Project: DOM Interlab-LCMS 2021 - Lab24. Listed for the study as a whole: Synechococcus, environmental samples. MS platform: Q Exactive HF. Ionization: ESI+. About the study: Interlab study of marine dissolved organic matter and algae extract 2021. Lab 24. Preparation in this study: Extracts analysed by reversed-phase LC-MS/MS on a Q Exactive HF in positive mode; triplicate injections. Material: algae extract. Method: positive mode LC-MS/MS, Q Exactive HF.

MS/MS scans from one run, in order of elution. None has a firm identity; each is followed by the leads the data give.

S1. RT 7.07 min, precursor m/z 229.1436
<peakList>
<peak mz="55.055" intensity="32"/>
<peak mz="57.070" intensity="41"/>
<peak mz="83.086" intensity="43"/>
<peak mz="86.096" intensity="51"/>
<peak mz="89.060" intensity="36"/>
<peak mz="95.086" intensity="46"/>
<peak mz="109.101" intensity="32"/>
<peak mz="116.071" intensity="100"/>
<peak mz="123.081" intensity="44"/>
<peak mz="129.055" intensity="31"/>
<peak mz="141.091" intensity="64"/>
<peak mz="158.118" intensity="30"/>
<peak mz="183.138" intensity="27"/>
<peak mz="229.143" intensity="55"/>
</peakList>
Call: Losses from the precursor: CH2O2 to 183.138, C6H10O4 to 83.086. Fragments with one fitting formula: 158.118 C8H16NO2+, 141.091 C8H13O2+, 129.055 C6H9O3+, 123.081 C8H11O+, 109.101 C8H13+, 95.086 C7H11+, 89.060 C4H9O2+, 86.096 C5H12N+, 83.086 C6H11+, 57.070 C4H9+, 55.055 C4H7+.

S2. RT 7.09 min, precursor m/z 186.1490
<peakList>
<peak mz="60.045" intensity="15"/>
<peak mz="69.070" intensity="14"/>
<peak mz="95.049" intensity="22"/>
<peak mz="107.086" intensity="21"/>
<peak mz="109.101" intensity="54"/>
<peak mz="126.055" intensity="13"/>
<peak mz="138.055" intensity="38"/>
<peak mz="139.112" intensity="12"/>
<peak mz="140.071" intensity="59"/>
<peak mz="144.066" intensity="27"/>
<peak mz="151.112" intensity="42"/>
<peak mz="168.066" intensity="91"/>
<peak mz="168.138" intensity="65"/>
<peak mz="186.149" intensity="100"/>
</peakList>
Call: Likely formula C10H19NO2 ([M+H]+, ion C10H20NO2+). (p = 0.71).
Peak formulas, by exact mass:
- 60.045 = C2H6NO+
- 69.070 = C5H9+
- 95.049 = C6H7O+
- 107.086 = C8H11+
- 109.101 = C8H13+
- 139.112 = C9H15O+
- 151.112 = C10H15O+
- 168.138 = C10H18NO+
- 186.149 = C10H20NO2+ precursor
Possible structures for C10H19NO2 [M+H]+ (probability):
- Atagabalin, CC1CC(CN)(CC(=O)O)CC1C 0.27
- none of these 0.73

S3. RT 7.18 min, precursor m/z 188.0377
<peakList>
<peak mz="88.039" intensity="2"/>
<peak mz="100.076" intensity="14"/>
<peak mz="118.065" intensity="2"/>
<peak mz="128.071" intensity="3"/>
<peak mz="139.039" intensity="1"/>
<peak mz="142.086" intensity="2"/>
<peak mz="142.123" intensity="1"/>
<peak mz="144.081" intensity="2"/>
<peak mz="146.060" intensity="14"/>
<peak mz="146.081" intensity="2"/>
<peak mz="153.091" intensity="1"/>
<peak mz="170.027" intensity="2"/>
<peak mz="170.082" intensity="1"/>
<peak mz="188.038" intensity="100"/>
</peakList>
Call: Losses from the precursor: H2O to 170.027. Fragments with one fitting formula: 139.039 C7H7O3+, 128.071 C6H10NO2+, 100.076 C5H10NO+, 88.039 C3H6NO2+.

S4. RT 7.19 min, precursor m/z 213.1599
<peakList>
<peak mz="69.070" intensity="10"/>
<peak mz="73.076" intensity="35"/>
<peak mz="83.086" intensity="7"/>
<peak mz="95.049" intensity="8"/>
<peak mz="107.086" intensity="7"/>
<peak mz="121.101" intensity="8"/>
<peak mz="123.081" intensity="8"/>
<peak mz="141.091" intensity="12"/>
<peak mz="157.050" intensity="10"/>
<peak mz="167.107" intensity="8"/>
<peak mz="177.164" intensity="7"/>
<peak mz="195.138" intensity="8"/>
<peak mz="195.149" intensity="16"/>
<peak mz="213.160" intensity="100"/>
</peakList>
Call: Tentative composition C11H21N2O2+. (p = 0.79).
Peak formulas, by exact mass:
- 69.070 = C5H9+
- 73.076 = C3H9N2+
- 83.086 = C6H11+
- 95.049 = C6H7O+
- 107.086 = C8H11+
- 123.081 = C8H11O+
- 141.091 = C8H13O2+
- 167.107 = C10H15O2+
- 195.149 = C11H19N2O+
- 213.160 = C11H21N2O2+ precursor

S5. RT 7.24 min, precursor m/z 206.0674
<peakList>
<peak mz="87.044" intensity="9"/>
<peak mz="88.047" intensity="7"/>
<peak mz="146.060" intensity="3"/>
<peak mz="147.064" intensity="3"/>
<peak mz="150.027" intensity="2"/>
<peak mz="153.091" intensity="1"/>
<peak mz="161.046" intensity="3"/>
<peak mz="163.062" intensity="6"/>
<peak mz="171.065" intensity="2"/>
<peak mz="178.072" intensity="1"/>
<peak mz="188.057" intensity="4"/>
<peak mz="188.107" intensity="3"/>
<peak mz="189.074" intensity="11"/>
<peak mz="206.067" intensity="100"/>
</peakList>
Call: Tentative composition C8H8N5O2+. The call may need more than this one scan.

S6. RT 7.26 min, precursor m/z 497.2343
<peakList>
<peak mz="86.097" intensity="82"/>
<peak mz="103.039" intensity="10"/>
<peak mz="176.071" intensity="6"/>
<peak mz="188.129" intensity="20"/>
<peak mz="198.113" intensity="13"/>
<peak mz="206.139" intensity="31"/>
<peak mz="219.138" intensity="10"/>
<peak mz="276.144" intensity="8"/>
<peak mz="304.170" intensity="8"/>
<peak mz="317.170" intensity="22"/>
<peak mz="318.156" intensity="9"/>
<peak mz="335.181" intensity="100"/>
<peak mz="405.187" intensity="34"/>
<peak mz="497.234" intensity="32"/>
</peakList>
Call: Likely formula C20H36N2O12 ([M+H]+, ion C20H37N2O12+). (p = 0.84).
Peak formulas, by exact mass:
- 86.097 = C5H12N+
- 103.039 = C4H7O3+
- 176.071 = C10H10NO2+
- 188.129 = C9H18NO3+
- 198.113 = C10H16NO3+
- 206.139 = C9H20NO4+
- 219.138 = C14H19O2+
- 276.144 = C12H22NO6+
- 318.156 = C14H24NO7+
- 335.181 = C14H27N2O7+
- 405.187 = C17H29N2O9+
- 497.234 = C20H37N2O12+ precursor

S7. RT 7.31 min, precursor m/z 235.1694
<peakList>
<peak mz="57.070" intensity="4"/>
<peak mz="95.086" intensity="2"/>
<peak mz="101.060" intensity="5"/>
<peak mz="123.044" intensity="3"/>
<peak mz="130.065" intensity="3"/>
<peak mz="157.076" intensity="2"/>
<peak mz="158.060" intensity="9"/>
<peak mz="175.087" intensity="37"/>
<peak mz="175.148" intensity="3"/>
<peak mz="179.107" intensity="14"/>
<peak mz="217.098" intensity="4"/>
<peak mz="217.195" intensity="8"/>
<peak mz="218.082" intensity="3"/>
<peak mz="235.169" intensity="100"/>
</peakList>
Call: Tentative composition C15H23O2+.

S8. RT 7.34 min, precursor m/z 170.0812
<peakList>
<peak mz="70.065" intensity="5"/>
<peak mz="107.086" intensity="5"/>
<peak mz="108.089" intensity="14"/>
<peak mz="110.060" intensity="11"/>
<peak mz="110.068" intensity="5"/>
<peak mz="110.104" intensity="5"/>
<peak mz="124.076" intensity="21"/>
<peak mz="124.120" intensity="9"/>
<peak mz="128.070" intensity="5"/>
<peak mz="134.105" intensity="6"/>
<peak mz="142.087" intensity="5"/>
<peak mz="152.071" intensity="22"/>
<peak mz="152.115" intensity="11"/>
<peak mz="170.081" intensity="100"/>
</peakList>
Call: Likely formula C8H11NO3 ([M+H]+, ion C8H12NO3+). (p = 0.73).
Peak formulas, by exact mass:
- 70.065 = C4H8N+
- 110.060 = C6H8NO+
- 124.076 = C7H10NO+
- 128.070 = C6H10NO2+
- 142.087 = C7H12NO2+
- 152.071 = C8H10NO2+
- 170.081 = C8H12NO3+ precursor

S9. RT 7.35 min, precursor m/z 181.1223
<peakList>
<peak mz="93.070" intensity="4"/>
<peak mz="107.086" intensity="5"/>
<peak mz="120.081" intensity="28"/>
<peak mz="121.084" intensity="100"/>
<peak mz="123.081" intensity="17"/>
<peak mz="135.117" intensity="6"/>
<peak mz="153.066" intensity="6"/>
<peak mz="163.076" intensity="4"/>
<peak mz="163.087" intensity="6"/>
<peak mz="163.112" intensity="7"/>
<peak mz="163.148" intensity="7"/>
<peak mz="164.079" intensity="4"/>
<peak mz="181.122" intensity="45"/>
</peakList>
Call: Fragments with one fitting formula: 163.112 C11H15O+, 135.117 C10H15+, 123.081 C8H11O+, 120.081 C8H10N+, 107.086 C8H11+.

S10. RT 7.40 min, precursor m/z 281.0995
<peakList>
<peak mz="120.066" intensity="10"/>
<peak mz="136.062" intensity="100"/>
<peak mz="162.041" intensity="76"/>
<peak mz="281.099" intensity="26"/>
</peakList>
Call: [M+H]+ of C10H12N6O4; best candidate, uncertain: 3-hydroxy-2-(7H-purin-6-ylcarbamoylamino)butanoic acid, CC(O)C(NC(=O)Nc1ncnc2nc[nH]c12)C(=O)O. (p = 0.66).
Peak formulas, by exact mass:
- 120.066 = C4H10NO3+
- 136.062 = C5H6N5+
- 162.041 = C6H4N5O+
- 281.099 = C10H13N6O4+ precursor
Possible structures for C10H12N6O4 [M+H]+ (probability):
- 3-hydroxy-2-(7H-purin-6-ylcarbamoylamino)butanoic acid, CC(O)C(NC(=O)Nc1ncnc2nc[nH]c12)C(=O)O 0.66
- none of these 0.34

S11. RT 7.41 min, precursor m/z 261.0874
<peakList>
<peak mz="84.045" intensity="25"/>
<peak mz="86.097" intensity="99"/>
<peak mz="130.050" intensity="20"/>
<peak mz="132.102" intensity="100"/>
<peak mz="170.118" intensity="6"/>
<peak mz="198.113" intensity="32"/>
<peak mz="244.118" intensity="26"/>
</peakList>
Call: Likely 4-(2-Hydroxyethyl)-1-piperazineethanesulfonic acid, O=S(=O)(O)CCN1CCN(CCO)CC1 (C8H18N2O4S, [M+Na]+). (p = 0.73).
Peak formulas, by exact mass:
- 84.045 = C4H6NO+
- 86.097 = C5H12N+
- 130.050 = C5H8NO3+
- 132.102 = C6H14NO2+
Possible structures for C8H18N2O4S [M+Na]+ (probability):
- 4-(2-Hydroxyethyl)-1-piperazineethanesulfonic acid, O=S(=O)(O)CCN1CCN(CCO)CC1 0.73
- none of these 0.27

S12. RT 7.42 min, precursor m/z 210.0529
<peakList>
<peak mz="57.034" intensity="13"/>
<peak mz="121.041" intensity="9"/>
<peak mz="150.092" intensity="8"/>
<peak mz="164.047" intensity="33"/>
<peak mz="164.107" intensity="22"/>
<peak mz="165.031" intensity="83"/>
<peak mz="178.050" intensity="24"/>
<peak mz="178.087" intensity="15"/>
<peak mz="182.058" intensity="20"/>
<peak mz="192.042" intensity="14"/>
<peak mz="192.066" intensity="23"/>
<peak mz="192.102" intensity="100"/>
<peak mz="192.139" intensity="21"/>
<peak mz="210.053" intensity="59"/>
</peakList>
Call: Reads as calcium adduct ion (CaC4H14N2O5+). (p = 0.51)

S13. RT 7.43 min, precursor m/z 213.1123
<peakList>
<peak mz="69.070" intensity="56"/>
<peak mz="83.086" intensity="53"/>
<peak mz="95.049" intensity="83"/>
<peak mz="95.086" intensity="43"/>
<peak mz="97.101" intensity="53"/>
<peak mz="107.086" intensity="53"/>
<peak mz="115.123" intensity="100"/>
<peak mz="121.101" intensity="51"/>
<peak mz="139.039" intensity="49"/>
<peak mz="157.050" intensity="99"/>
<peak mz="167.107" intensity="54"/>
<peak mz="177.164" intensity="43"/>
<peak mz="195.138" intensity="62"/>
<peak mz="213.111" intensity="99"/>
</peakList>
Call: The ion is C11H17O4+. (p = 1.00).
Peak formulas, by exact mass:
- 69.070 = C5H9+
- 83.086 = C6H11+
- 95.049 = C6H7O+
- 95.086 = C7H11+
- 97.101 = C7H13+
- 107.086 = C8H11+
- 139.039 = C7H7O3+
- 157.050 = C7H9O4+
- 167.107 = C10H15O2+
- 213.111 = C11H17O4+ precursor

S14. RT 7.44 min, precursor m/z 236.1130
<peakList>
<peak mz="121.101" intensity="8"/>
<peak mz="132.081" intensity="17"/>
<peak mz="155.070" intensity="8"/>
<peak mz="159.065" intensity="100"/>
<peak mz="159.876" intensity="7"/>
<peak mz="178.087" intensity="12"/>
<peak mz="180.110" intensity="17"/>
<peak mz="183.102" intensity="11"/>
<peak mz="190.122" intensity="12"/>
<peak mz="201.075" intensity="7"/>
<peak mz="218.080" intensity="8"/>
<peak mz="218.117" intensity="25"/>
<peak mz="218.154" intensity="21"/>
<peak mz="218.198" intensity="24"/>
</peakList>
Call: Tentative composition C9H18NO6+.

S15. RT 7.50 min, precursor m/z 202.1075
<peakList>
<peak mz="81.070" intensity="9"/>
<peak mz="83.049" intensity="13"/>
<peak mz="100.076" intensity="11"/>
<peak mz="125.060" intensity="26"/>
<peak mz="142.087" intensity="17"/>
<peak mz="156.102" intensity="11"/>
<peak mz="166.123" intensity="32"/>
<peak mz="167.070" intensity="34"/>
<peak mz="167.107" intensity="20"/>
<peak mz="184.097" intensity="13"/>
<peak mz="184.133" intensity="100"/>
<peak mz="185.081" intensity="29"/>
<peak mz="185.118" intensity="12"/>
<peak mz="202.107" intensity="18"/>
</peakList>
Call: The ion is C9H16NO4+.

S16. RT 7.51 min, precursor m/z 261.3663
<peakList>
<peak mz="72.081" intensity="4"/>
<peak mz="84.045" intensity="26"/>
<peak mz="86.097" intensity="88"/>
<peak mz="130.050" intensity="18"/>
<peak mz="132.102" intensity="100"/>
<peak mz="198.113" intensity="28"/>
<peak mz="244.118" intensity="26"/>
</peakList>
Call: Not annotated.

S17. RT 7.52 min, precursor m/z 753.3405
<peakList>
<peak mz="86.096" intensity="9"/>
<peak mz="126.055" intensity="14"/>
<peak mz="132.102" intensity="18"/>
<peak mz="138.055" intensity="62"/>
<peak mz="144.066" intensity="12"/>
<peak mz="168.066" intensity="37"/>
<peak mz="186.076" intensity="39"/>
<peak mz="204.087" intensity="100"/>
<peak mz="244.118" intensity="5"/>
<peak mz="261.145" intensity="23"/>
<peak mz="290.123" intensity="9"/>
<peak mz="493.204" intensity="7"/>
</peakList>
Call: Fragments with one fitting formula: 168.066 C8H10NO3+, 144.066 C6H10NO3+, 138.055 C7H8NO2+, 132.102 C6H14NO2+, 126.055 C6H8NO2+, 86.096 C5H12N+.

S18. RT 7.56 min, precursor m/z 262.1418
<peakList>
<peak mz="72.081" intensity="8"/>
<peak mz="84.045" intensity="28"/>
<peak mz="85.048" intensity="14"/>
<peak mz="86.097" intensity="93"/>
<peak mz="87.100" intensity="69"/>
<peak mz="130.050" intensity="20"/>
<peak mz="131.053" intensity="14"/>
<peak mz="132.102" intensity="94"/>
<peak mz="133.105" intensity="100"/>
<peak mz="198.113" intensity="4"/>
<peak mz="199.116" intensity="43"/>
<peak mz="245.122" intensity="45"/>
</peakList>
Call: Fragments with one fitting formula: 132.102 C6H14NO2+, 130.050 C5H8NO3+, 86.097 C5H12N+, 84.045 C4H6NO+, 72.081 C4H10N+.

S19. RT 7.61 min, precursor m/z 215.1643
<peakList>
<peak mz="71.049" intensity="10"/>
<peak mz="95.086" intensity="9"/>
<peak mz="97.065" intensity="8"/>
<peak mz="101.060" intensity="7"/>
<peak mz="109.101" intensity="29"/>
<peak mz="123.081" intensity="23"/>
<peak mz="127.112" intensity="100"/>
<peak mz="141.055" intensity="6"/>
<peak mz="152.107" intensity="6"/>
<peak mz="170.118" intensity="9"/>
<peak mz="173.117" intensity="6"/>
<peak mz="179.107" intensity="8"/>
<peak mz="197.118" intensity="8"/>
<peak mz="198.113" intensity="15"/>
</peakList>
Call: Likely formula C12H22O3 ([M+H]+, ion C12H23O3+). (p = 0.89).
Peak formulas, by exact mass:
- 71.049 = C4H7O+
- 95.086 = C7H11+
- 97.065 = C6H9O+
- 101.060 = C5H9O2+
- 109.101 = C8H13+
- 127.112 = C8H15O+
- 173.117 = C9H17O3+

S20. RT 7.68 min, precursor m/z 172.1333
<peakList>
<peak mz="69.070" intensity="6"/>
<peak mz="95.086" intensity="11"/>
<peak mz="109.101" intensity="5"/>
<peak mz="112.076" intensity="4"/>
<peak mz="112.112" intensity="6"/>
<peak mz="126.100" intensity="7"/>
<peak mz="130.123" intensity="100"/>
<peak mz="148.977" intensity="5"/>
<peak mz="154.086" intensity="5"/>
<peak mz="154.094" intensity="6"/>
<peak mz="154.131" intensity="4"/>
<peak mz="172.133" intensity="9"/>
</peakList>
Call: Likely formula C9H17NO2 ([M+H]+, ion C9H18NO2+). (p = 0.83).
Peak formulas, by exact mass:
- 69.070 = C5H9+
- 95.086 = C7H11+
- 109.101 = C8H13+
- 112.076 = C6H10NO+
- 112.112 = C7H14N+
- 130.123 = C7H16NO+
- 172.133 = C9H18NO2+ precursor

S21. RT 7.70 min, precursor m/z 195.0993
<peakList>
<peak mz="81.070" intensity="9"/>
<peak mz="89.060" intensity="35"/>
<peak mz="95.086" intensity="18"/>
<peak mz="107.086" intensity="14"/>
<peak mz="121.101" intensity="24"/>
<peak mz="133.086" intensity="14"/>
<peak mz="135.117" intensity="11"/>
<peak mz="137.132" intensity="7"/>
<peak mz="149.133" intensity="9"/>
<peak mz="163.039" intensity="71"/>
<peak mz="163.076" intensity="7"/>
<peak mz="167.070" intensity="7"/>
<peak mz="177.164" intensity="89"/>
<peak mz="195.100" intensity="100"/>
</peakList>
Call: The ion is C9H16NaO3+. Another ion of the same compound would help confirm this.

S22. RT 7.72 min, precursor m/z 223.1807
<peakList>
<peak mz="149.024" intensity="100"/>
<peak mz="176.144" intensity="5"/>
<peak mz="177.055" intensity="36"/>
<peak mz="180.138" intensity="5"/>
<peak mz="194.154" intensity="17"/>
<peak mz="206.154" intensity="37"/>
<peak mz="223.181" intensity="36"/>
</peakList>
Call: Tentative composition C13H23N2O+. The call may need more than this one scan. Much of the strong signal is not assigned to this ion.

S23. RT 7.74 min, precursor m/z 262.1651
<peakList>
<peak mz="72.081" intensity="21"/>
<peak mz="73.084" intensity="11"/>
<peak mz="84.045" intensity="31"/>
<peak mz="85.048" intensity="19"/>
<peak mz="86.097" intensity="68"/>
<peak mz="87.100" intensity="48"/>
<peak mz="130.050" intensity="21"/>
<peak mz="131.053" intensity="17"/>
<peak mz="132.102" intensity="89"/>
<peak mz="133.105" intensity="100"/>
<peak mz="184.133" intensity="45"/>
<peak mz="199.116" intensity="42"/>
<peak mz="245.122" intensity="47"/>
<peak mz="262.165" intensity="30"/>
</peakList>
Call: Likely formula C12H23NO5 ([M+H]+, ion C12H24NO5+). (p = 0.82).
Peak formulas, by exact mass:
- 72.081 = C4H10N+
- 84.045 = C4H6NO+
- 86.097 = C5H12N+
- 130.050 = C5H8NO3+
- 132.102 = C6H14NO2+
- 184.133 = C10H18NO2+
- 262.165 = C12H24NO5+ precursor

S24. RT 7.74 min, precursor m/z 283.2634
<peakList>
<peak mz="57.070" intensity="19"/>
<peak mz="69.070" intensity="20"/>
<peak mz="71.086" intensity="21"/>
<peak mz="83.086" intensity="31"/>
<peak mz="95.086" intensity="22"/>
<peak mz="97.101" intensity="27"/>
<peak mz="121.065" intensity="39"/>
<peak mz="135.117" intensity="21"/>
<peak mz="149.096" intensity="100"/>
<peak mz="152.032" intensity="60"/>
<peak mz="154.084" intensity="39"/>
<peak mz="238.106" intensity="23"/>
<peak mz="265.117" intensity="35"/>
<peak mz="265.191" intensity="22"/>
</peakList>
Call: The ion is C18H35O2+.

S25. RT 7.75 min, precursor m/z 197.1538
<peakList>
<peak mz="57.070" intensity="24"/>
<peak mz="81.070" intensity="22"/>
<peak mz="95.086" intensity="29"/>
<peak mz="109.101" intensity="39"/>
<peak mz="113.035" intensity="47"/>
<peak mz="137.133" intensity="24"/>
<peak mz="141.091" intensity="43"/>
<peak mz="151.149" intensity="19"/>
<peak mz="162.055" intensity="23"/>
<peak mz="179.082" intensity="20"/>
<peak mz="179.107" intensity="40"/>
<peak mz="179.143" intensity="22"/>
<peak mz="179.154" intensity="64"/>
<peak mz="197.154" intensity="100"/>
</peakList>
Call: The ion is C12H21O2+. (p = 1.00).
Peak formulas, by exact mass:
- 57.070 = C4H9+
- 81.070 = C6H9+
- 95.086 = C7H11+
- 109.101 = C8H13+
- 137.133 = C10H17+
- 141.091 = C8H13O2+
- 151.149 = C11H19+
- 179.143 = C12H19O+
- 197.154 = C12H21O2+ precursor

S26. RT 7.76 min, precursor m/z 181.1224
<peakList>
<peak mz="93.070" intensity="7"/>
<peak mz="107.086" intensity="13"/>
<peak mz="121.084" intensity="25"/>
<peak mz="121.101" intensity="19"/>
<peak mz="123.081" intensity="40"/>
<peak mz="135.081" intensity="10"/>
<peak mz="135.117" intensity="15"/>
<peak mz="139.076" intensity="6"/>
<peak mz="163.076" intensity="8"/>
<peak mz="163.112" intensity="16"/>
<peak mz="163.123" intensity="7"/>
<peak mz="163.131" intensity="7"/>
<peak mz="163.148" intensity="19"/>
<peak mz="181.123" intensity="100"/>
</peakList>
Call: Losses from the precursor: H2O to 163.112, C3H6 to 139.076, CH2O2 to 135.117, C2H6O to 135.081. Fragments with one fitting formula: 163.112 C11H15O+, 139.076 C8H11O2+, 135.117 C10H15+, 135.081 C9H11O+, 123.081 C8H11O+, 107.086 C8H11+, 93.070 C7H9+.

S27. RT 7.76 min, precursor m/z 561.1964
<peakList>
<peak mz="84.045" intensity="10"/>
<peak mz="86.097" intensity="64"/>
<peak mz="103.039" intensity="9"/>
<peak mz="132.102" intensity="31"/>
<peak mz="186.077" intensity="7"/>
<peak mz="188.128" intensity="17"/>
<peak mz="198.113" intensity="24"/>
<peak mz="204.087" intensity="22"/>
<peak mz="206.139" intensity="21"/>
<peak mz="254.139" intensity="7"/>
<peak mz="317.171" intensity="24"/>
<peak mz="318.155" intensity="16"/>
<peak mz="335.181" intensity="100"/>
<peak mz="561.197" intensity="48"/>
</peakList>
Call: Tentative composition C20H37N2O14S+. (p = 0.65).
Peak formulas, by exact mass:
- 84.045 = C4H6NO+
- 86.097 = C5H12N+
- 103.039 = C4H7O3+
- 132.102 = C6H14NO2+
- 186.077 = C8H12NO4+
- 188.128 = C9H18NO3+
- 198.113 = C10H16NO3+
- 204.087 = C8H14NO5+
- 206.139 = C9H20NO4+
- 254.139 = C13H20NO4+
- 317.171 = C14H25N2O6+
- 318.155 = C14H24NO7+
- 335.181 = C14H27N2O7+
- 561.197 = C20H37N2O14S+ precursor

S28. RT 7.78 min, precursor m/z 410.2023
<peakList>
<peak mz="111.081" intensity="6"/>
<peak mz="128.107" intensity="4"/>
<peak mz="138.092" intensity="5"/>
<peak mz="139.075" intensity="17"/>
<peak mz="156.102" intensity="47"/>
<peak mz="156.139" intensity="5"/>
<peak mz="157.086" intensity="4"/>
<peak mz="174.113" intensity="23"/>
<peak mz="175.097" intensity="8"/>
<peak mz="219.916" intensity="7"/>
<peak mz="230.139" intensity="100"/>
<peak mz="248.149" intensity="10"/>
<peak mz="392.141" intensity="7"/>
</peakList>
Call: Likely formula C17H31NO10 ([M+H]+, ion C17H32NO10+). (p = 0.90).
Peak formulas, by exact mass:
- 111.081 = C7H11O+
- 128.107 = C7H14NO+
- 138.092 = C8H12NO+
- 139.075 = C8H11O2+
- 156.102 = C8H14NO2+
- 156.139 = C9H18NO+
- 157.086 = C8H13O3+
- 174.113 = C8H16NO3+
- 175.097 = C8H15O4+
- 230.139 = C11H20NO4+
- 248.149 = C11H22NO5+

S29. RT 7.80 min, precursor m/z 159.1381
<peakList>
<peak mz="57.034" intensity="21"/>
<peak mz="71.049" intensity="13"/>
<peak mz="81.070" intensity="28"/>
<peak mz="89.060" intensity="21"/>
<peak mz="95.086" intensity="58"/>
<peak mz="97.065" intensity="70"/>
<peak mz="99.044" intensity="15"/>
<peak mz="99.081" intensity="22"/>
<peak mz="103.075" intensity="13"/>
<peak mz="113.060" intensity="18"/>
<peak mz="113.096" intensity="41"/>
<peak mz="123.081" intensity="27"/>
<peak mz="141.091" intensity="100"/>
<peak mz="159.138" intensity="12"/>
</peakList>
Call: Likely formula C9H18O2 ([M+H]+, ion C9H19O2+). (p = 0.98).
Peak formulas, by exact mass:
- 57.034 = C3H5O+
- 71.049 = C4H7O+
- 81.070 = C6H9+
- 95.086 = C7H11+
- 97.065 = C6H9O+
- 99.081 = C6H11O+
- 103.075 = C5H11O2+
- 113.096 = C7H13O+
- 159.138 = C9H19O2+ precursor
Possible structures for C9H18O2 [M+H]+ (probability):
- 7-methyloctanoic acid, CC(C)CCCCCC(=O)O 0.03
- Perlargonic acid, CCCCCCCCC(=O)O 0.03
- 6-methyloctanoic acid, CCC(C)CCCCC(=O)O 0.03
- 4-Methyl-octanoic Acid, CCCCC(C)CCC(=O)O 0.03
- none of these 0.88
